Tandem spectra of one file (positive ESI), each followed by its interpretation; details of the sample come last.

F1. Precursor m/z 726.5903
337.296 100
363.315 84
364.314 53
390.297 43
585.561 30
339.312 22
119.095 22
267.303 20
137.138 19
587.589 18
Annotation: No confident match or formula. RT = 776 s

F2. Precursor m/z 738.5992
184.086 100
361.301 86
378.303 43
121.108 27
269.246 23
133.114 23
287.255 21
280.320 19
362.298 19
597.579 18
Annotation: Neutral losses: C2H8NO4P to 597.579. RT = 770 s

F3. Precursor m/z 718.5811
577.555 100 C38H73O3+
578.558 36
184.082 27
339.309 13
308.312 13
239.252 10
265.271 8
306.334 7
575.535 7 C38H71O3+
282.290 7
Annotation: C40H80NO9+; most likely C40H79NO9 as [M+H]+. No structure assigned. A better scan would help confirm this. RT = 775 s

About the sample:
Organism or sample type: Homo sapiens
Instrument: maXis
Study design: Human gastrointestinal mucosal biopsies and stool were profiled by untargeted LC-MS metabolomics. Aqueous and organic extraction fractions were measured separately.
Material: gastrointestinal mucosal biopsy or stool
Method: organic extract, maXis
Project: Human dataset
